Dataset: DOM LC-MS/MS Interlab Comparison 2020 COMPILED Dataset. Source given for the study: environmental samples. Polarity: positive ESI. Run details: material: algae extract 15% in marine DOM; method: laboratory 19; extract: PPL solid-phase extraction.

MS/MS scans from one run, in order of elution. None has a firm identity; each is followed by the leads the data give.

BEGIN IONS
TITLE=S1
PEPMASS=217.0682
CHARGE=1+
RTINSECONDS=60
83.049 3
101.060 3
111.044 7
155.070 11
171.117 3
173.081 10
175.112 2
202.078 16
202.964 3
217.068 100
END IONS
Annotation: Ion formula probably C7H14NaO6+. A better scan would help confirm this.

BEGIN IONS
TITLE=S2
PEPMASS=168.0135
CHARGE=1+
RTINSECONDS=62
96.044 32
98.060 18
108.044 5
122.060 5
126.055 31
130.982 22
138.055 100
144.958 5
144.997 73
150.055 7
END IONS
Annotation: Likely inorganic or metal-containing ion. A better scan would help confirm this.

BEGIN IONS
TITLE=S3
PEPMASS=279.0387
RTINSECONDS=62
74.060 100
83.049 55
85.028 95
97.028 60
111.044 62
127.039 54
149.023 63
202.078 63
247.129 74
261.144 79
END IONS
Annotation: Low-mass fragments fit 127.039 C6H7O3+, 111.044 C6H7O2+, 97.028 C5H5O2+, 85.028 C4H5O2+, 83.049 C5H7O+, 74.060 C3H8NO+. No formula scored well. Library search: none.

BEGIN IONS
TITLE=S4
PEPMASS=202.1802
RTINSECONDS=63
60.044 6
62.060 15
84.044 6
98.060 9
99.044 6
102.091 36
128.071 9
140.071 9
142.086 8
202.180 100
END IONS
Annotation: Main product ions: 102.091 C5H12NO+, 98.060 C5H8NO+, 62.060 C2H8NO+. Likely formula C11H23NO2 ([M+H]+, ion C11H24NO2+).
Possible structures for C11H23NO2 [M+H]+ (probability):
  0.13 4-Hydroxy-1-(2-hydroxyethyl)-2,2,6,6-tetramethylpiperidine, CC1(C)CC(O)CC(C)(C)N1CCO
  0.87 other

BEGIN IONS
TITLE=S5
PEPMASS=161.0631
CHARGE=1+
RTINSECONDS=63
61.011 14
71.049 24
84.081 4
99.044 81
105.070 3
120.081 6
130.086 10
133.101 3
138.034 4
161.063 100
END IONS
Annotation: Ion formula probably C7H13O2S+. A better scan would help confirm this.

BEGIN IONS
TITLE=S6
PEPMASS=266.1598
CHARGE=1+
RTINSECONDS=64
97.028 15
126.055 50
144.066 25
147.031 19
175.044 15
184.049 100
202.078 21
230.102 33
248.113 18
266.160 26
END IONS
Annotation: No formula scored well. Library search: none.

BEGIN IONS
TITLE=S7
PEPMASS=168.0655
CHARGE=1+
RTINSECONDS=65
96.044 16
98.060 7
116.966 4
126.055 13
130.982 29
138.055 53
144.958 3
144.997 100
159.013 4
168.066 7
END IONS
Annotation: Precursor loses CH2O to 138.055, C2H2O to 126.055. Fragment formulas: 138.055 C7H8NO2+, 126.055 C6H8NO2+, 96.044 C5H6NO+. Ion formula probably C8H10NO3+. May be an in-source fragment. Much of the strong signal is not assigned to this ion.

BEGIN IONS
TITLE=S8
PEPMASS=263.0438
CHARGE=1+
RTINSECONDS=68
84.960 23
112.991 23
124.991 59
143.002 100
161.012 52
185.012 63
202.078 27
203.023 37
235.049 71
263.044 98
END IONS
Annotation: Likely calcium adduct ion: CaC8H15O7+.

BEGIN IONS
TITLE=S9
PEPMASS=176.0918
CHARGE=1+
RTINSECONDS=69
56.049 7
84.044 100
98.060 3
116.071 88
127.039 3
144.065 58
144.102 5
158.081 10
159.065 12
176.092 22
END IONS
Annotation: Precursor loses NH3 to 159.065, H2O to 158.081, CH4O to 144.065, C2H4O2 to 116.071. [M+H]+ of C7H13NO4; best candidate, uncertain: dimethyl 2-aminopentanedioate, COC(=O)CCC(N)C(=O)OC. Likely class: Carboxylic acids and derivatives.
Possible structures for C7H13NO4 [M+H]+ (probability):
  0.70 dimethyl 2-aminopentanedioate, COC(=O)CCC(N)C(=O)OC
  0.30 other

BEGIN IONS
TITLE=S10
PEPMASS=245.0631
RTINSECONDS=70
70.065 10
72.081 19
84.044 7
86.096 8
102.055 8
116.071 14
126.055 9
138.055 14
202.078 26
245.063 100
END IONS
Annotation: Low-mass fragments fit 138.055 C7H8NO2+, 126.055 C6H8NO2+, 102.055 C4H8NO2+, 84.044 C4H6NO+, 70.065 C4H8N+. No formula scored well. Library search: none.

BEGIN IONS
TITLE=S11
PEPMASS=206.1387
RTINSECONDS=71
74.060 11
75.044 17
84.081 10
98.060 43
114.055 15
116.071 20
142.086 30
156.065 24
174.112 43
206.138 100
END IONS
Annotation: Precursor loses CH4O to 174.112. Main product ions: 174.112 C8H16NO3+, 142.086 C7H12NO2+, 116.071 C5H10NO2+, 98.060 C5H8NO+. Likely formula C9H19NO4 ([M+H]+, ion C9H20NO4+).

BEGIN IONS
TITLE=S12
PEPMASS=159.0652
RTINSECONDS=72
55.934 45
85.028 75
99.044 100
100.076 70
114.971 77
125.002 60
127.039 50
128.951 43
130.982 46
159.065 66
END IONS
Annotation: Precursor loses CH4O to 127.039, C2H4O2 to 99.044. Assigned ions: 99.044 C5H7O2+, 85.028 C4H5O2+. Composition C7H11O4+; not identified further.

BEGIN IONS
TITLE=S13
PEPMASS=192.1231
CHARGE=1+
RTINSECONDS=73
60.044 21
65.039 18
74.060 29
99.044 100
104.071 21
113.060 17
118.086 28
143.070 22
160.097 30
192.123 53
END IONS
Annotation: Precursor loses CH4O to 160.097. Fragment formulas: 160.097 C7H14NO3+, 143.070 C7H11O3+, 118.086 C5H12NO2+, 104.071 C4H10NO2+, 99.044 C5H7O2+, 74.060 C3H8NO+. Likely formula C8H17NO4 ([M+H]+, ion C8H18NO4+).

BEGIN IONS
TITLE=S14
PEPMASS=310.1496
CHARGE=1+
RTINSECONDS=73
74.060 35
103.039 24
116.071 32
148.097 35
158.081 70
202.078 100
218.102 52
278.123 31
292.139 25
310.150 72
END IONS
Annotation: Precursor loses H2O to 292.139, CH4O to 278.123, C6H10O5 to 148.097. Likely formula C12H23NO8 ([M+H]+, ion C12H24NO8+). A better scan would help confirm this.

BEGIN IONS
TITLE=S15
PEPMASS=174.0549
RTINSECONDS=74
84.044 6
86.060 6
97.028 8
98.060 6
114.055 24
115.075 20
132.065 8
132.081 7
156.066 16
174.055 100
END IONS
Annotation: Ion formula probably C10H8NO2+. The call may need more than this one scan.
